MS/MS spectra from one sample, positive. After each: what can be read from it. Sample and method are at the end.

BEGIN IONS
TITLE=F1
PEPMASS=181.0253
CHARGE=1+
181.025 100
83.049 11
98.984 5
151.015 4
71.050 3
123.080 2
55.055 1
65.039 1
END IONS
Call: Ion C5H10O5P+, likely [M+H]+ of C5H9O5P; structure open. Estimated probability 0.70. Retention 2.2 min. Energy setting: 35.
Peaks:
  181.025 precursor
  151.015 C4H8O4P+ (loss of CH2O)
  98.984 H4O4P+ (loss of C5H6O)
  83.049 C5H7O+ (loss of H3PO4)
  71.050 C4H7O+
  65.039 C5H5+
  55.055 C4H7+
Candidates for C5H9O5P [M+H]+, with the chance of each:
  O=P12OCC(CO)(CO1)CO2 0.31
  O=P1(O)OCC2(COC2)CO1 (in silico) 0.06
  not listed 0.63

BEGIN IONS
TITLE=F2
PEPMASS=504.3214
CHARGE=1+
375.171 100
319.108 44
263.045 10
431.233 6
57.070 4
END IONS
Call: [M+NH4]+ of C29H43O4P; best candidate, uncertain: CC(C)(C)c1cc2c(c(C(C)(C)C)c1)OP(=O)(O)Oc1c(cc(C(C)(C)C)cc1C(C)(C)C)C2. Estimated probability 0.62. Retention 2.2 min. Energy setting: 35.
Peaks:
  431.233 C25H36O4P+ (loss of C4H11N)
  375.171 C21H28O4P+
  319.108 C17H20O4P+
  263.045 C13H12O4P+
  57.070 C4H9+
Candidates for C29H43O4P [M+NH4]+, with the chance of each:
  CC(C)(C)c1cc2c(c(C(C)(C)C)c1)OP(=O)(O)Oc1c(cc(C(C)(C)C)cc1C(C)(C)C)C2 0.62
  not listed 0.38

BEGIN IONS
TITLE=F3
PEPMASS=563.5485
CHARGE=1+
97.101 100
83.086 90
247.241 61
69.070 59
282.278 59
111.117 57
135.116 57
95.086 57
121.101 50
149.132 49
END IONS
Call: Composition C36H71N2O2+; not identified further. A better scan would help confirm this. Estimated probability 0.98. Retention 2.3 min. Energy setting: 35.
Peaks:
  282.278 C18H36NO+
  247.241 C18H31+
  149.132 C11H17+
  135.116 C10H15+
  121.101 C9H13+
  111.117 C8H15+
  97.101 C7H13+
  95.086 C7H11+
  83.086 C6H11+
  69.070 C5H9+

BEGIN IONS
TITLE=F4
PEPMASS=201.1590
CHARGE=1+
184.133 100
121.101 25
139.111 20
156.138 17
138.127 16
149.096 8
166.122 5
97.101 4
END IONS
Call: [M+H]+ of C10H20N2O2; best candidate, uncertain: decanediamide, NC(=O)CCCCCCCCC(N)=O. Class: Fatty Acyls. Estimated probability 0.63. Retention 2.4 min. Energy setting: 35.
Peaks:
  184.133 C10H18NO2+ (loss of NH3)
  166.122 C10H16NO+ (loss of H2O + NH3)
  156.138 C9H18NO+ (loss of CH3NO)
  139.111 C9H15O+ (loss of CH6N2O)
  138.127 C9H16N+ (loss of CH5NO2)
  121.101 C9H13+ (loss of CH8N2O2)
  97.101 C7H13+
Candidates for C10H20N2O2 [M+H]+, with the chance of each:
  decanediamide, NC(=O)CCCCCCCCC(N)=O 0.63
  2-methylnonanediamide, CC(CCCCCCC(N)=O)C(N)=O 0.03
  not listed 0.34

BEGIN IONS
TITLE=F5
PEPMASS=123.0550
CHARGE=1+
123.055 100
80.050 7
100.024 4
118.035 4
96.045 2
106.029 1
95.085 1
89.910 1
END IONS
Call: [M+H]+ of C6H6N2O, probably Nicotinamide, NC(=O)c1cccnc1. Retention 2.4 min. Energy setting: 35.

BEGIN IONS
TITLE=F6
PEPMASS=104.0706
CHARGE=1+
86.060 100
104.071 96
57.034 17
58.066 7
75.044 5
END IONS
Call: [M+H]+ of C4H9NO2; a weak lead is 3-aminoisobutanoic acid, CC(CN)C(=O)O or something close to it. Estimated probability 0.69. Retention 2.4 min. Energy setting: 35.
Peaks:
  104.071 precursor
  86.060 C4H8NO+ (loss of H2O)
  75.044 C3H7O2+ (loss of CH3N)
  58.066 C3H8N+ (loss of CH2O2)
  57.034 C3H5O+ (loss of CH5NO)
Candidates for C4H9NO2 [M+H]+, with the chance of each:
  3-aminoisobutanoic acid, CC(CN)C(=O)O 0.40
  not listed 0.60

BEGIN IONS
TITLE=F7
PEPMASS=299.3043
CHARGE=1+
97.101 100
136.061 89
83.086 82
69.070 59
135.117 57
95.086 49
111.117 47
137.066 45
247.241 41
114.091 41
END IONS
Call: Tentative composition C18H39N2O+. Estimated probability 0.63. Retention 2.4 min. Energy setting: 35.
Peaks:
  135.117 C10H15+
  114.091 C6H12NO+
  111.117 C8H15+
  97.101 C7H13+
  95.086 C7H11+
  83.086 C6H11+
  69.070 C5H9+
Candidates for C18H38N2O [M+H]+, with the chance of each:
  12-aminooctadecanamide, CCCCCCC(N)CCCCCCCCCCC(N)=O 0.15
  not listed 0.85

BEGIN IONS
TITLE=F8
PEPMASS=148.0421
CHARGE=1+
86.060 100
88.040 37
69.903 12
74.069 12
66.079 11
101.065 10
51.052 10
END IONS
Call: Tentative composition C5H10NO2S+. Estimated probability 0.86. Retention 2.5 min. Energy setting: 35.
Peaks:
  88.040 C3H6NO2+ (loss of C2H4S)
  86.060 C4H8NO+ (loss of CH2OS)

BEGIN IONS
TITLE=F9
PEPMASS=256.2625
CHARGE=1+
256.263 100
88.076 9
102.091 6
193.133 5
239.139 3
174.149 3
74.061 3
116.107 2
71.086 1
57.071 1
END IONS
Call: Likely Palmitamide, CCCCCCCCCCCCCCCC(N)=O or a close isomer (C16H33NO, [M+H]+). Class: Fatty Acyls. Estimated probability 0.88. Retention 2.5 min. Energy setting: 35.
Peaks:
  256.263 precursor
  116.107 C6H14NO+
  102.091 C5H12NO+
  88.076 C4H10NO+
  74.061 C3H8NO+
  71.086 C5H11+
  57.071 C4H9+
Candidates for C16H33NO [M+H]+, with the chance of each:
  Palmitamide, CCCCCCCCCCCCCCCC(N)=O 0.88
  not listed 0.12

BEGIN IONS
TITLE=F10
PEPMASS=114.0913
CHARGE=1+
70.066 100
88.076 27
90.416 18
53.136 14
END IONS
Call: Ion C6H12NO+, likely [M+H]+ of C6H11NO; structure open. Estimated probability 0.86. Retention 2.5 min. Energy setting: 35.
Peaks:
  88.076 C4H10NO+ (loss of C2H2)
  70.066 C4H8N+ (loss of C2H4O)
Candidates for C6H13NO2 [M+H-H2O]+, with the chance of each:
  4-(2-Hydroxyethyl)morpholine, OCCN1CCOCC1 0.16
  not listed 0.84

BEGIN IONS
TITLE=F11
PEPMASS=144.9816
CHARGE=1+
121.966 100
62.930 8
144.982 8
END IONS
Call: Likely inorganic or metal-containing ion. Estimated probability 0.80. Retention 2.6 min. Energy setting: 35.

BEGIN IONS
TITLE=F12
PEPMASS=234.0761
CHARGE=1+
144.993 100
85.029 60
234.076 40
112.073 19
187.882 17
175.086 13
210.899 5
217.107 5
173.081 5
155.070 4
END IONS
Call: [M+Na]+ of C7H17NO4S; best candidate, uncertain: C[N+](C)(CCO)CCCS(=O)(=O)[O-]. Estimated probability 0.56. Retention 2.6 min. Energy setting: 35.
Peaks:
  234.076 precursor
  144.993 C3H6NaO3S+ (loss of C4H11NO)
  112.073 C4H11NNaO+
  85.029 C4H5O2+
Candidates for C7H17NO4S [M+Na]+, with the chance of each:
  C[N+](C)(CCO)CCCS(=O)(=O)[O-] 0.56
  not listed 0.44

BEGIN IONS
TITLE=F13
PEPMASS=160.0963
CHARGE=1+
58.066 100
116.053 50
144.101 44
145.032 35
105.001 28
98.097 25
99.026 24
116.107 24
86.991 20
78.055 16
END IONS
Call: Tentative composition C7H14NO3+. Retention 2.7 min. Energy setting: 35.

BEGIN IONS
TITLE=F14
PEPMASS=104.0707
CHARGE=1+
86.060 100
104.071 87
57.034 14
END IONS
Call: [M+H]+ of C4H9NO2; a weak lead is 3-aminoisobutanoic acid, CC(CN)C(=O)O or something close to it. Estimated probability 0.70. Retention 2.8 min. Energy setting: 35.
Peaks:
  104.071 precursor
  86.060 C4H8NO+ (loss of H2O)
  57.034 C3H5O+ (loss of CH5NO)
Candidates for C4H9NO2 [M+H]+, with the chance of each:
  3-aminoisobutanoic acid, CC(CN)C(=O)O 0.40
  not listed 0.60

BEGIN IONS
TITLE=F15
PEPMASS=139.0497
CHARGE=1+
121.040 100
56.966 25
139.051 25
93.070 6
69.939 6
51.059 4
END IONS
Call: Ion C6H7N2O2+, likely [M+H]+ of C6H6N2O2; structure open. A better scan would help confirm this. Estimated probability 0.72. The spectrum may be mixed. Retention 2.8 min. Energy setting: 35.
Peaks:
  139.051 precursor
  121.040 C6H5N2O+ (loss of H2O)
Candidates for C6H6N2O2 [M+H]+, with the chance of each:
  Urocanic acid, O=C(O)C=Cc1cnc[nH]1 0.29
  Nicoxamat, O=C(NO)c1cccnc1 0.08
  2-aminonicotinic acid, Nc1ncccc1C(=O)O 0.07
  not listed 0.56

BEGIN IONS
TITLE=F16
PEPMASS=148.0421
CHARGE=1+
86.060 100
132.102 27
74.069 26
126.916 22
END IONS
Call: Composition C5H10NO2S+; not identified further. A better scan would help confirm this. Estimated probability 0.97. Retention 2.8 min. Energy setting: 35.
Peaks:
  86.060 C4H8NO+ (loss of CH2OS)

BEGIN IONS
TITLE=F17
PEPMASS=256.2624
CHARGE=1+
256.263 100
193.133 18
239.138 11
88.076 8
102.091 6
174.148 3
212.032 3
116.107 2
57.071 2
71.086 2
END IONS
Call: Likely Palmitamide, CCCCCCCCCCCCCCCC(N)=O or a close isomer (C16H33NO, [M+H]+). Retention 2.8 min. Energy setting: 35.

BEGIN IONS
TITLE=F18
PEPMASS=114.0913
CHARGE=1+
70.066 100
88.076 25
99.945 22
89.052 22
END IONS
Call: Ion C6H12NO+, likely [M+H]+ of C6H11NO; structure open. Estimated probability 0.72. Retention 2.9 min. Energy setting: 35.
Peaks:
  88.076 C4H10NO+ (loss of C2H2)
  70.066 C4H8N+ (loss of C2H4O)
Candidates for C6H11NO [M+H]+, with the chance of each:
  2,4,5-trimethyl-2,5-dihydro-1,3-oxazole, CC1=NC(C)OC1C 0.14
  not listed 0.86

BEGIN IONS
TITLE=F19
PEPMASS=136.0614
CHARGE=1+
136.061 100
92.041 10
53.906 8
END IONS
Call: Tentative composition C5H6N5+. A better scan would help confirm this. The spectrum may be mixed. Retention 2.9 min. Energy setting: 35.

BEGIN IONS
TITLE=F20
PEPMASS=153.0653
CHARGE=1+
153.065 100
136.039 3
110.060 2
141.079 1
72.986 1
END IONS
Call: Ion C7H9N2O2+, likely [M+H]+ of C7H8N2O2; structure open. Estimated probability 0.87. Retention 2.9 min. Energy setting: 35.
Peaks:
  153.065 precursor
  136.039 C7H6NO2+ (loss of NH3)
  110.060 C6H8NO+ (loss of HNCO)
Candidates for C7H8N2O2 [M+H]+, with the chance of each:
  6-prop-2-enyl-5H-pyrimidine-2,4-dione, C=CCC1=NC(=O)NC(=O)C1 0.23
  N1-Methyl-2-pyridone-5-carboxamide, Cn1cc(C(N)=O)ccc1=O 0.16
  N1-Methyl-4-pyridone-3-carboxamide, Cn1ccc(=O)c(C(N)=O)c1 0.09
  not listed 0.52

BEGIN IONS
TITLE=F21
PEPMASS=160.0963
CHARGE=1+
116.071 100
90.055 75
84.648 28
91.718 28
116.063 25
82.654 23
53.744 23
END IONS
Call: Composition C7H14NO3+; not identified further. Estimated probability 0.92. Retention 3.0 min. Energy setting: 35.
Peaks:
  116.071 C5H10NO2+ (loss of C2H4O)
  90.055 C3H8NO2+ (loss of C4H6O)
Candidates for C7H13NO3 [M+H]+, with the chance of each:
  3-(dimethylamino)-2-(2-hydroxyethoxy)prop-2-enal, CN(C)C=C(C=O)OCCO 0.07
  2-(butanoylamino)propanoic acid, CCCC(=O)NC(C)C(=O)O 0.04
  not listed 0.89

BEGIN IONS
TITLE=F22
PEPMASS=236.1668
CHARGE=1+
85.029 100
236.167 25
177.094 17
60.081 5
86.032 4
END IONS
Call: Precursor loses C3H9N to 177.094. Candidate ion formulas, none certain: C11H26NO2S+ (56% of fragment height). If C11H26NO2S+: peaks explained: 177.094 C8H17O2S+, 85.029 C4H5O2+, 60.081 C3H10N+. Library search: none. Retention 3.2 min. Energy setting: 35.

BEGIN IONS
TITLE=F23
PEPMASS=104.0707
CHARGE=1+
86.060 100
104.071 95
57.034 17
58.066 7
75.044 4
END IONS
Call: [M+H]+ of C4H9NO2; a weak lead is 3-aminoisobutanoic acid, CC(CN)C(=O)O or something close to it. Estimated probability 0.70. Retention 3.2 min. Energy setting: 35.
Peaks:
  104.071 precursor
  86.060 C4H8NO+ (loss of H2O)
  75.044 C3H7O2+ (loss of CH3N)
  58.066 C3H8N+ (loss of CH2O2)
  57.034 C3H5O+ (loss of CH5NO)
Candidates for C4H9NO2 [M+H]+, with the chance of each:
  3-aminoisobutanoic acid, CC(CN)C(=O)O 0.40
  not listed 0.60

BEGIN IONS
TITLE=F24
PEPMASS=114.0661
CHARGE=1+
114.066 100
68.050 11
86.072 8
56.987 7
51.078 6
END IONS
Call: Tentative composition C4H8N3O+. The spectrum may be mixed. Retention 3.2 min. Energy setting: 35.

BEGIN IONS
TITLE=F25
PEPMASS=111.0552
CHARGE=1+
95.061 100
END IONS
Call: Tentative composition C5H7N2O+. Retention 3.3 min. Energy setting: 35.

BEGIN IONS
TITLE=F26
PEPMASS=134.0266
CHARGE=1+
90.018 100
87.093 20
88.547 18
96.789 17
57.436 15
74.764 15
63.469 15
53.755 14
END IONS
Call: Tentative composition C4H8NO2S+. A better scan would help confirm this. Some main peaks are unassigned, so the spectrum may be mixed. Retention 3.3 min. Energy setting: 35.

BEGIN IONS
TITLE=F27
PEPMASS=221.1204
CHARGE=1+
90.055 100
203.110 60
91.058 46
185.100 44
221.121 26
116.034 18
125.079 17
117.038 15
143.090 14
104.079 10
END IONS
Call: Composition C9H18NO5+; not identified further. What was isolated is the M+1 isotope of that ion. Retention 3.3 min. Energy setting: 35.

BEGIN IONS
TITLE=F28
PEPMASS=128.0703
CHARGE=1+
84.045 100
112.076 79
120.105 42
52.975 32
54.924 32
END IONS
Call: Tentative composition C6H10NO2+. Retention 3.4 min. Energy setting: 35.

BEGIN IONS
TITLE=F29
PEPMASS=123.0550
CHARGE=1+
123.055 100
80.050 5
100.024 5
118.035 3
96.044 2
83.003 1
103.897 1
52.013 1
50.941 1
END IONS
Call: [M+H]+ of C6H6N2O; a weak lead is Nicotinamide, NC(=O)c1cccnc1 or something close to it. Retention 3.5 min. Energy setting: 35.

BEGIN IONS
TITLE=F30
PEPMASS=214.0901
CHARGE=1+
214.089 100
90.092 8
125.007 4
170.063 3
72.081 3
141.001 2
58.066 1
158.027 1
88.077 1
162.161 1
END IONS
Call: Tentative composition C7H18NO4S+. What was isolated is the M+2 isotope of that ion. Estimated probability 0.86. Retention 3.5 min. Energy setting: 35.

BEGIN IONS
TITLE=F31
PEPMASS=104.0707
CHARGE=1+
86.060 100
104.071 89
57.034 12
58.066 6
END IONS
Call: [M+H]+ of C4H9NO2; a weak lead is 3-aminoisobutanoic acid, CC(CN)C(=O)O or something close to it. Estimated probability 0.70. Retention 3.6 min. Energy setting: 35.
Peaks:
  104.071 precursor
  86.060 C4H8NO+ (loss of H2O)
  58.066 C3H8N+ (loss of CH2O2)
  57.034 C3H5O+ (loss of CH5NO)
Candidates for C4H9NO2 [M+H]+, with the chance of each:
  3-aminoisobutanoic acid, CC(CN)C(=O)O 0.40
  not listed 0.60

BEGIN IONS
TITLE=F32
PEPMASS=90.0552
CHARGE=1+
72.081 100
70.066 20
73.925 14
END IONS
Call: Composition C3H8NO2+; not identified further. A better scan would help confirm this. Some main peaks are unassigned, so the spectrum may be mixed. Retention 3.6 min. Energy setting: 35.

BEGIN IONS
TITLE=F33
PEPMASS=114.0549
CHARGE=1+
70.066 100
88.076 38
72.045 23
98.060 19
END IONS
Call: Composition C5H8NO2+; not identified further. A better scan would help confirm this. Estimated probability 0.90. The spectrum may be mixed. Retention 3.6 min. Energy setting: 35.
Peaks:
  72.045 C3H6NO+ (loss of C2H2O)
  70.066 C4H8N+ (loss of CO2)

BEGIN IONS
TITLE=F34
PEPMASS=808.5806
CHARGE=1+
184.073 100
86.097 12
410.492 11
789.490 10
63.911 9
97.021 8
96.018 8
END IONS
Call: Ion C46H83NO8P+, likely [M+H]+ of C46H82NO8P; structure open. Class: Glycerophospholipids. Estimated probability 0.82. Retention 3.6 min. Energy setting: 35.
Peaks:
  184.073 C5H15NO4P+
  86.097 C5H12N+

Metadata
Organism: Mus musculus
Mass spectrometer: Thermo Q Exactive Orbitrap
Preparation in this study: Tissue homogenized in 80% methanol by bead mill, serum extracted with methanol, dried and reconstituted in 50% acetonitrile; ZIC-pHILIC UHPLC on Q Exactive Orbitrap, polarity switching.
This injection: health: normal pregnancy (euglycemic); material: fetal brain; time: embryonic day 12; genotype: wild type dam; treatment: 13C-glucose infusion of dam for 3 hours
Data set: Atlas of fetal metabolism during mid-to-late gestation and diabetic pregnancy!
